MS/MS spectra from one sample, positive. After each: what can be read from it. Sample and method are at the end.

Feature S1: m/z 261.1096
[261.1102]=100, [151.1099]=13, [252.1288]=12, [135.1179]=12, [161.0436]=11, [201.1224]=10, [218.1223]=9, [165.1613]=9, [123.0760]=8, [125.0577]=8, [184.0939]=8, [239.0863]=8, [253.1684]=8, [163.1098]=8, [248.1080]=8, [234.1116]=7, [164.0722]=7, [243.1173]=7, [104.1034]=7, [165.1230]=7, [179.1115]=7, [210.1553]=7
Tentative composition C13H18NaO4+. Another ion of the same compound would help confirm this. Observed at 5.0 min.

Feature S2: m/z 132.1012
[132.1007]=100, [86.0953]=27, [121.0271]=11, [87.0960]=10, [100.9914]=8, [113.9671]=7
Tentative composition C6H14NO2+. This scan alone may not settle the call. Observed at 4.6 min.

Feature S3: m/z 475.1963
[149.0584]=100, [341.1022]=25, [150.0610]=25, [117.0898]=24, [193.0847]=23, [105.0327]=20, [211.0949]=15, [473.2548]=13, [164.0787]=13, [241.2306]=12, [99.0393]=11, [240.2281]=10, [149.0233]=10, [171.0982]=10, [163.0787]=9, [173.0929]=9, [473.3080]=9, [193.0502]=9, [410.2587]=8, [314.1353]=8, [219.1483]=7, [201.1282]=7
Tentative composition C25H31O9+. Another ion of the same compound would help confirm this. Confidence 0.64. Observed at 5.2 min.
Peaks: 105.0327 = C7H5O+ | 117.0898 = C6H13O2+ | 149.0233 = C8H5O3+ | 149.0584 = C9H9O2+ | 193.0847 = C11H13O3+ | 211.0949 = C11H15O4+ | 341.1022 = C19H17O6+ loss of C6H14O3

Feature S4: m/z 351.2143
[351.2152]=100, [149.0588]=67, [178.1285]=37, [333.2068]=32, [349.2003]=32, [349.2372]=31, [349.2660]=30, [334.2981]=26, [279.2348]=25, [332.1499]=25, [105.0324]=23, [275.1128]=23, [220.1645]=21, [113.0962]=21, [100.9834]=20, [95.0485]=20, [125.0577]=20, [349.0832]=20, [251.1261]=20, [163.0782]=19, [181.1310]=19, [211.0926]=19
Tentative composition C18H32NaO5+. Another ion of the same compound would help confirm this. Observed at 5.0 min.

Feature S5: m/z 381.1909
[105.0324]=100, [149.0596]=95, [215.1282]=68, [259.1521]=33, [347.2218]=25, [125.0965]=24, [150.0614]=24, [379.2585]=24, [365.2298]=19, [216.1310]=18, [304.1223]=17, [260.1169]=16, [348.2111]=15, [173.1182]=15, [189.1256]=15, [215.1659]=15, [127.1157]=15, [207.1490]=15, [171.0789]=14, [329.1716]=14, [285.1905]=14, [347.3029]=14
Tentative composition C20H29O7+. Observed at 5.1 min.

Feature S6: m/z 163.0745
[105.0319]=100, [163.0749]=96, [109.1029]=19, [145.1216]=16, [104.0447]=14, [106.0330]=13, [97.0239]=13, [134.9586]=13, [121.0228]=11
The ion is C10H11O2+. This scan alone may not settle the call. Some main peaks are unassigned, so the spectrum may be mixed. Observed at 4.7 min.

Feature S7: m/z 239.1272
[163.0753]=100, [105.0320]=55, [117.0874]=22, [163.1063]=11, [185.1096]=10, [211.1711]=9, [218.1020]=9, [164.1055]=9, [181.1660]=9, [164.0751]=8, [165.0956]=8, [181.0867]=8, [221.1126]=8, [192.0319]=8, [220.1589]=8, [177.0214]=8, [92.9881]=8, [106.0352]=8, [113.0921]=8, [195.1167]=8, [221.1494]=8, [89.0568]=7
Likely formula C13H18O4 ([M+H]+, ion C13H19O4+). Likely class: Benzene and substituted derivatives. Confidence 0.78. Observed at 4.7 min.
Peaks: 163.0753 = C10H11O2+ loss of C3H8O2
Ranked candidates for C13H18O4 [M+H]+: 37% 1-(2-hydroxypropoxy)propan-2-yl benzoate, CC(O)COCC(C)OC(=O)c1ccccc1 | 10% 1-(1-hydroxypropan-2-yloxy)propan-2-yl benzoate, CC(CO)OCC(C)OC(=O)c1ccccc1 | 53% none of these

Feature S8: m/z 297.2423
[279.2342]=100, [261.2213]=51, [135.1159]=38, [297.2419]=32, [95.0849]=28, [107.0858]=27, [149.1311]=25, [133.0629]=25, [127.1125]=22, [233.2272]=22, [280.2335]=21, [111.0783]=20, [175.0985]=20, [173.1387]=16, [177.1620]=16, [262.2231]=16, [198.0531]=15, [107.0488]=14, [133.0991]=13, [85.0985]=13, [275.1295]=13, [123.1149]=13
The ion is C18H33O3+. Observed at 5.0 min.

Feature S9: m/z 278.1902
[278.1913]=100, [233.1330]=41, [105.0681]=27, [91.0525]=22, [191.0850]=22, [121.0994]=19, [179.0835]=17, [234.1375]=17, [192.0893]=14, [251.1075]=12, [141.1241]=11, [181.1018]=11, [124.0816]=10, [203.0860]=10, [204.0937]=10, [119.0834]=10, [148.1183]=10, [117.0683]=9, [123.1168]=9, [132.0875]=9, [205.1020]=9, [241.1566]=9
No confident match or formula. Observed at 4.7 min.

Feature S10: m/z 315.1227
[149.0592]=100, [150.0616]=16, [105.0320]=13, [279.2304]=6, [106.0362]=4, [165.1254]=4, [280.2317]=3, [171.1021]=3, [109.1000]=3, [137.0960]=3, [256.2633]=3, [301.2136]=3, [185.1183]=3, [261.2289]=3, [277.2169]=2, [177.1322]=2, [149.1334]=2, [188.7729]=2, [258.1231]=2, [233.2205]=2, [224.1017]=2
Tentatively Diethylene glycol dibenzoate, O=C(OCCOCCOC(=O)c1ccccc1)c1ccccc1 (C18H18O5, [M+H]+). This scan alone may not settle the call. Confidence 0.50. Observed at 5.3 min.
Peaks: 149.0592 = C9H9O2+ loss of C9H10O3
Ranked candidates for C18H18O5 [M+H]+: 50% Diethylene glycol dibenzoate, O=C(OCCOCCOC(=O)c1ccccc1)c1ccccc1 | 50% none of these

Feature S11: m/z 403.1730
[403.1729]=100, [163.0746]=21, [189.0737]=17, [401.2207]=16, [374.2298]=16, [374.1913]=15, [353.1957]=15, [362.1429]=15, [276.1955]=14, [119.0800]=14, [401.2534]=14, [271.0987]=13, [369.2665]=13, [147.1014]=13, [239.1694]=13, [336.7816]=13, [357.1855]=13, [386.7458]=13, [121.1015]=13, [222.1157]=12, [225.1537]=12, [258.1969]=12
Tentative composition C20H28NaO7+. This scan alone may not settle the call. Some main peaks are unassigned, so the spectrum may be mixed. Observed at 5.1 min.

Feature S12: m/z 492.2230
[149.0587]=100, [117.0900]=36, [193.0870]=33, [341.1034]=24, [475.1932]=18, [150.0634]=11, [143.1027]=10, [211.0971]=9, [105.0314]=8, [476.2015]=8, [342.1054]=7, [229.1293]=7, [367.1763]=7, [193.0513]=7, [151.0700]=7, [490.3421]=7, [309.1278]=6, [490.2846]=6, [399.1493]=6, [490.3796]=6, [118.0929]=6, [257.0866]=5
Tentative composition C25H34NO9+. Another ion of the same compound would help confirm this. Confidence 0.69. Observed at 5.2 min.
Peaks: 117.0900 = C6H13O2+ | 149.0587 = C9H9O2+ | 193.0870 = C14H11N+• | 257.0866 = C8H17O9+ | 475.1932 = C25H31O9+ loss of NH3

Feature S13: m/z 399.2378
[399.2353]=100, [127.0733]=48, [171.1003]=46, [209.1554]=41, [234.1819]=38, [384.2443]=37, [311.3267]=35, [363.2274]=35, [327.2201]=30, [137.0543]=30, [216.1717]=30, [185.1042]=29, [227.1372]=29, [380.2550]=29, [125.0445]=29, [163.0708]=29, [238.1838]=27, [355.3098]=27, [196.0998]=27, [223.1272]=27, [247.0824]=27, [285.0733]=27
Tentative composition C21H35O7+. Some main peaks are unassigned, so the spectrum may be mixed. Observed at 4.7 min.

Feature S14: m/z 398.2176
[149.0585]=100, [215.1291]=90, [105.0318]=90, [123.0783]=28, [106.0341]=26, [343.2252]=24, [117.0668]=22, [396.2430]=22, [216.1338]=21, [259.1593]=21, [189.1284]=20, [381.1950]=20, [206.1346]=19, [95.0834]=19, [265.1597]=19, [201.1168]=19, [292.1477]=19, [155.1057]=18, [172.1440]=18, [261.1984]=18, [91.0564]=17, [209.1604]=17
The ion is C20H32NO7+. Some main peaks are unassigned, so the spectrum may be mixed. Observed at 5.1 min.

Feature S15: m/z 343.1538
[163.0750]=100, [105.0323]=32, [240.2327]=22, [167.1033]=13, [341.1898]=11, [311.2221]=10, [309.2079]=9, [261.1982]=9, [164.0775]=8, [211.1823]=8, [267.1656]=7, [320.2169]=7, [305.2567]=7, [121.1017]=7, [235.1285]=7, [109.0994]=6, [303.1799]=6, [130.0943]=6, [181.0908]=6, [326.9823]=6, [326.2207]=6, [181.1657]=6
Likely Di(propylene glycol) dibenzoate, CC(COCC(C)OC(=O)c1ccccc1)OC(=O)c1ccccc1 or a close isomer (C20H22O5, [M+H]+). Confidence 0.74. Observed at 5.0 min.
Peaks: 105.0323 = C7H5O+ | 163.0750 = C10H11O2+ loss of C10H12O3
Ranked candidates for C20H22O5 [M+H]+: 43% Di(propylene glycol) dibenzoate, CC(COCC(C)OC(=O)c1ccccc1)OC(=O)c1ccccc1 | 7% 2-(2-benzoyloxypropoxy)propyl benzoate, CC(COC(=O)c1ccccc1)OCC(C)OC(=O)c1ccccc1 | 6% 3-(3-benzoyloxypropoxy)propyl benzoate, O=C(OCCCOCCCOC(=O)c1ccccc1)c1ccccc1 | 44% none of these

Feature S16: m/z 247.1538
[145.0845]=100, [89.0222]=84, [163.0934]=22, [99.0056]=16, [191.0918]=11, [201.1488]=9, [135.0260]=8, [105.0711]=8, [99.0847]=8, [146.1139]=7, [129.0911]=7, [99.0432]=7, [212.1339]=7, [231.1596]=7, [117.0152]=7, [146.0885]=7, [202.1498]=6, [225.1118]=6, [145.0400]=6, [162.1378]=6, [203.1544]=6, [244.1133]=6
Likely formula C12H22O5 ([M+H]+, ion C12H23O5+). This scan alone may not settle the call. Confidence 0.75. Observed at 4.8 min.
Peaks: 89.0222 = C3H5O3+ loss of C9H18O2 | 99.0432 = C5H7O2+ loss of C7H16O3 | 129.0911 = C7H13O2+ loss of C5H10O3 | 145.0845 = C7H13O3+ loss of C5H10O2 | 191.0918 = C8H15O5+ loss of C4H8 | 201.1488 = C11H21O3+ loss of CH2O2
Ranked candidates for C12H22O5 [M+H]+: 16% butyl 2-(2-butoxy-2-oxoethoxy)acetate, CCCCOC(=O)COCC(=O)OCCCC | 8% dibutyl (s)-malate, CCCCOC(=O)CC(O)C(=O)OCCCC | 3% butyl 2-[2-(2-methylpropoxy)-2-oxoethoxy]acetate, CCCCOC(=O)COCC(=O)OCC(C)C | 73% none of these

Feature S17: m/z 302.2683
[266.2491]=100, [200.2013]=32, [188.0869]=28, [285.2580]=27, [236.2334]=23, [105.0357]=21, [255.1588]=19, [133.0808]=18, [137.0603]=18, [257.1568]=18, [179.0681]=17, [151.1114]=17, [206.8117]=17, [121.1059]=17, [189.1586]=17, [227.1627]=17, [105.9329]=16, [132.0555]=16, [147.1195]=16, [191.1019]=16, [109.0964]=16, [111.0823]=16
Tentative composition C17H36NO3+. This scan alone may not settle the call. Some main peaks are unassigned, so the spectrum may be mixed. Observed at 4.7 min.

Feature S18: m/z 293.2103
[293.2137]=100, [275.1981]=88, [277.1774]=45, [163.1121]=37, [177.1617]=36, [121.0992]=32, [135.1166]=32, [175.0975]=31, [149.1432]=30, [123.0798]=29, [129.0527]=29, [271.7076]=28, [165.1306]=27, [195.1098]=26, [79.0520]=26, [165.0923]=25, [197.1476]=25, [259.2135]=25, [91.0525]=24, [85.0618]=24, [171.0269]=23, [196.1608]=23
Precursor loses H2O to 275.1981. Small ions: 135.1166 C10H15+. Observed at 5.0 min.

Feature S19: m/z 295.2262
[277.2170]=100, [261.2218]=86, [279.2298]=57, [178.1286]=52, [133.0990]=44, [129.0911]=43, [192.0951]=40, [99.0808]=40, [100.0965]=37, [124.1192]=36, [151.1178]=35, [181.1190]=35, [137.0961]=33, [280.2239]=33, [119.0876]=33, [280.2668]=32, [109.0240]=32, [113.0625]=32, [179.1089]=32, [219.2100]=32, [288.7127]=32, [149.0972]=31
Tentative composition C18H31O3+. Some main peaks are unassigned, so the spectrum may be mixed. Observed at 5.2 min.

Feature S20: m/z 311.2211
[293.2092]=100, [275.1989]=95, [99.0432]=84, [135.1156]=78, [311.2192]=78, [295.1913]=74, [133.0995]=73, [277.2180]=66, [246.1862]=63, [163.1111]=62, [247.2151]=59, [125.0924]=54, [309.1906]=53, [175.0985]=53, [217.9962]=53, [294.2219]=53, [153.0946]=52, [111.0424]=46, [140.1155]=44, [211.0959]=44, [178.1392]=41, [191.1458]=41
Tentative composition C18H31O4+. Some main peaks are unassigned, so the spectrum may be mixed. Observed at 5.1 min.

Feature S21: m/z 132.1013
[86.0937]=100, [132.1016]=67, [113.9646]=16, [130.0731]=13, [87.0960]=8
Tentative composition C6H14NO2+. Observed at 5.2 min.

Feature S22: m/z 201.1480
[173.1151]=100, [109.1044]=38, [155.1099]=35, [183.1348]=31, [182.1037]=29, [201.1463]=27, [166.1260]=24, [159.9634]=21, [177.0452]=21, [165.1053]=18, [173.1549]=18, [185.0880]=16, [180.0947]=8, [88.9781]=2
Tentative composition C11H21O3+. The call may need more than this one scan. Some main peaks are unassigned, so the spectrum may be mixed. Observed at 4.8 min.

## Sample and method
Organism or sample type: Homo sapiens
MS platform: maXis
Preparation in this study: Swab samples analyzed by LC-MS on a C18 column in positive mode, maXis instrument.
Method: C18 column, positive mode, maXis
Material: skin swab, ear
Study: Surferbiome London
Repository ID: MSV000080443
